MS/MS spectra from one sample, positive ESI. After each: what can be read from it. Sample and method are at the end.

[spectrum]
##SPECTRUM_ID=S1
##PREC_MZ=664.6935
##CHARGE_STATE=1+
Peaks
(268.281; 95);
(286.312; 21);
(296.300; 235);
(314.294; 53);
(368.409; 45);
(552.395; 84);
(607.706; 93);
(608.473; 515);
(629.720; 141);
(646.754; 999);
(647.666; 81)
Composition C44H90NO2+; not identified further. This scan alone may not settle the call. Some main peaks are unassigned, so the spectrum may be mixed. Elutes at 4100 s.

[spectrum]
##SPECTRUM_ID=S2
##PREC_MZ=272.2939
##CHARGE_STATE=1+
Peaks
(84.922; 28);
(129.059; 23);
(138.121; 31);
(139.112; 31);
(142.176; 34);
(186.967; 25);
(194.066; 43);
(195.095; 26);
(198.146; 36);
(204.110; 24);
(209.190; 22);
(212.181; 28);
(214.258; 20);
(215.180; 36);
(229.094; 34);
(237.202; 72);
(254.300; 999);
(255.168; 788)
Tentative composition C17H38NO+. This scan alone may not settle the call. Some main peaks are unassigned, so the spectrum may be mixed. Elutes at 4125 s.

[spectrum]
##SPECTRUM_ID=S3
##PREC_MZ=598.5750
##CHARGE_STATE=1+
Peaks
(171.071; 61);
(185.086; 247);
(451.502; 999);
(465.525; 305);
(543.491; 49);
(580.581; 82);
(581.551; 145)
Tentative composition C37H76NO4+. This scan alone may not settle the call. Some main peaks are unassigned, so the spectrum may be mixed. Elutes at 4056 s.

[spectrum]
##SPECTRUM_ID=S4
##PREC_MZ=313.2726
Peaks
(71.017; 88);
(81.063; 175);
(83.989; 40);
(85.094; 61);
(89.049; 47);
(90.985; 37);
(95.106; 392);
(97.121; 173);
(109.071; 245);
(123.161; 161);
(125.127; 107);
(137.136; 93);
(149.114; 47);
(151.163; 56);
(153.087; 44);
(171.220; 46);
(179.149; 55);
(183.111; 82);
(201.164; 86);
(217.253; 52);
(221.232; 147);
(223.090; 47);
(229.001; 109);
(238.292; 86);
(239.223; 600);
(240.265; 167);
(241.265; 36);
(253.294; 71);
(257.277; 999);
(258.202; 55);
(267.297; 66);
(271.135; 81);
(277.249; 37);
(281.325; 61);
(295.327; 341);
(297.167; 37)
Tentative composition C19H37O3+. This scan alone may not settle the call. Some main peaks are unassigned, so the spectrum may be mixed. Elutes at 4096 s.

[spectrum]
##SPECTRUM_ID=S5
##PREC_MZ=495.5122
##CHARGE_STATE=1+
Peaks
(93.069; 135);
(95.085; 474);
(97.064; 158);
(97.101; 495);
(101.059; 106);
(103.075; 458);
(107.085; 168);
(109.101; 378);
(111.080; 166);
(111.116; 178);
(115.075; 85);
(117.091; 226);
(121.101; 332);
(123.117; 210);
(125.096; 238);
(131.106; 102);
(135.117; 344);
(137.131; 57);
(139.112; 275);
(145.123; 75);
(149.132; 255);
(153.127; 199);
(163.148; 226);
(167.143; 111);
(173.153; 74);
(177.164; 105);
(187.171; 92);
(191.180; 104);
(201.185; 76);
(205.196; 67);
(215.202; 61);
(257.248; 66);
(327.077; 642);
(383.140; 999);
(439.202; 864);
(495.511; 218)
Tentative composition C33H67O2+. Elutes at 4094 s.

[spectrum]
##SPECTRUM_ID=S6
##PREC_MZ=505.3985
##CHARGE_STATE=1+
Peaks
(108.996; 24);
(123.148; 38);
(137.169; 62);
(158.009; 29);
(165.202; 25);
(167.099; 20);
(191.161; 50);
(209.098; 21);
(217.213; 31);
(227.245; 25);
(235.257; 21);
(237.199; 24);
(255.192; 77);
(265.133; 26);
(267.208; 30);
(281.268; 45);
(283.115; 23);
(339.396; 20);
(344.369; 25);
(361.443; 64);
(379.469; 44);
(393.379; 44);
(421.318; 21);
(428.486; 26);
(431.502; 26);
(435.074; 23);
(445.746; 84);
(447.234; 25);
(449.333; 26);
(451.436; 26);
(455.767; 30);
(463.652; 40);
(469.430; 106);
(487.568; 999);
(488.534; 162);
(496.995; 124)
Tentative composition C30H53N2O4+. This scan alone may not settle the call. Some main peaks are unassigned, so the spectrum may be mixed. Elutes at 4067 s.

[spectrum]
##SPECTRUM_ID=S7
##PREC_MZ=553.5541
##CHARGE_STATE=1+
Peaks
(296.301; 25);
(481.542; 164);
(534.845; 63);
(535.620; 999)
Reads as inorganic or metal-containing ion. Elutes at 4047 s.

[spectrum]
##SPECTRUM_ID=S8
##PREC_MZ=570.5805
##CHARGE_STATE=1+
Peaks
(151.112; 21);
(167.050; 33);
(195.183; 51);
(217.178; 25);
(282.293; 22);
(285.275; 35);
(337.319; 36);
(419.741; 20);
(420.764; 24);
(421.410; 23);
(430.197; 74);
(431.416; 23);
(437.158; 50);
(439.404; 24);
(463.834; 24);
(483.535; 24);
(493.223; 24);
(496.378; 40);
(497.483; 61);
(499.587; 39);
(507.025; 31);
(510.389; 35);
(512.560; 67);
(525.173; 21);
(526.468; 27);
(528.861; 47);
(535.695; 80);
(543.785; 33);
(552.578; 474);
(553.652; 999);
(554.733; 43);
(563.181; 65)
Tentative composition C36H76NO3+. This scan alone may not settle the call. Elutes at 4048 s.

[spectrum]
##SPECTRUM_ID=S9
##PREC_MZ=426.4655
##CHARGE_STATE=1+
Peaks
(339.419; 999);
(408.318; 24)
Composition C28H60NO+; not identified further. This scan alone may not settle the call. Some main peaks are unassigned, so the spectrum may be mixed. Elutes at 4090 s.

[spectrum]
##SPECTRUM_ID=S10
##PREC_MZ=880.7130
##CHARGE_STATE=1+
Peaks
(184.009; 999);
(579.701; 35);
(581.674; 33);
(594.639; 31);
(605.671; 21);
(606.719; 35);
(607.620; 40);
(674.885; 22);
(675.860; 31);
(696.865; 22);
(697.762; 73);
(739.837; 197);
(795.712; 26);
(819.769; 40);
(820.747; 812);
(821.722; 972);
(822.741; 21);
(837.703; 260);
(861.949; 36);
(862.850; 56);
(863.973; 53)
Composition C50H100NNaO7P+; not identified further. Another ion of the same compound would help confirm this. Elutes at 4065 s.

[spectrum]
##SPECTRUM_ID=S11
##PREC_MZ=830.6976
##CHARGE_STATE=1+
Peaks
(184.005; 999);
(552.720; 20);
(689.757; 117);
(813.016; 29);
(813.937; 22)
Tentative composition C48H97NO7P+. This scan alone may not settle the call. Some main peaks are unassigned, so the spectrum may be mixed. Elutes at 4127 s.

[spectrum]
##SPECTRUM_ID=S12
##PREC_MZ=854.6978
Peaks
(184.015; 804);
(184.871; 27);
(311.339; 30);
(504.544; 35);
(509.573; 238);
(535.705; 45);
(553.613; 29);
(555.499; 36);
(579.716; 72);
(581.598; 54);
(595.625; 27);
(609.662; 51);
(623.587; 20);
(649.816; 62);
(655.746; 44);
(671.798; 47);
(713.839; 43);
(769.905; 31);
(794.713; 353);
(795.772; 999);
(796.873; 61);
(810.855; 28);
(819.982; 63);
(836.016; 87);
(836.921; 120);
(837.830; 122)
Tentative composition C50H97NO7P+. Elutes at 4114 s.

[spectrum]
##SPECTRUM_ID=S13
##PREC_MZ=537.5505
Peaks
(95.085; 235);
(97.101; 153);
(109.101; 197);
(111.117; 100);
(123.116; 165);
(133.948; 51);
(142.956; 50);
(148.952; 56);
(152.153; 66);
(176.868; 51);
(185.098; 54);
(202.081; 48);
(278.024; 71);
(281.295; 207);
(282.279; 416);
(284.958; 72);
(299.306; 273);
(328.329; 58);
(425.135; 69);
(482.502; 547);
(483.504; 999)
Low-mass fragments fit 123.116 C9H15+, 111.117 C8H15+, 109.101 C8H13+, 97.101 C7H13+, 95.085 C7H11+. Elutes at 4057 s.

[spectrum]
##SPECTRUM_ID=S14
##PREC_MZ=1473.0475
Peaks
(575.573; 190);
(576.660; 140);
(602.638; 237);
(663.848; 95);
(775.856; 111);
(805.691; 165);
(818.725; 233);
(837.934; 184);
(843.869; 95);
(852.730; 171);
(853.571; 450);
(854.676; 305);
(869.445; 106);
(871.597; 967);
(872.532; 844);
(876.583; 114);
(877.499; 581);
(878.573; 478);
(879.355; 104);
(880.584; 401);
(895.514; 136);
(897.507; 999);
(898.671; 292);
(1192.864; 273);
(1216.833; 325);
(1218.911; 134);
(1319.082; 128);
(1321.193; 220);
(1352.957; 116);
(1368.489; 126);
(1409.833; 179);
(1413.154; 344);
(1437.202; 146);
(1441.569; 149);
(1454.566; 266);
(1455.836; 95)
Tentative composition C81H152NO17P2+. Some main peaks are unassigned, so the spectrum may be mixed. Elutes at 4111 s.

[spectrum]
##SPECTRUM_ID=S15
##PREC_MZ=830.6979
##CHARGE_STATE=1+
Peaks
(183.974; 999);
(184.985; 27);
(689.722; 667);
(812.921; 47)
Tentative composition C48H97NO7P+. This scan alone may not settle the call. Some main peaks are unassigned, so the spectrum may be mixed. Elutes at 4061 s.

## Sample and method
Species: Homo sapiens
Acquired on: LTQ Orbitrap Velos
This injection: material: Calu-3 2B4 cells; time: 7 hours; method: lipidomics, positive mode; treatment: mock infection
Title: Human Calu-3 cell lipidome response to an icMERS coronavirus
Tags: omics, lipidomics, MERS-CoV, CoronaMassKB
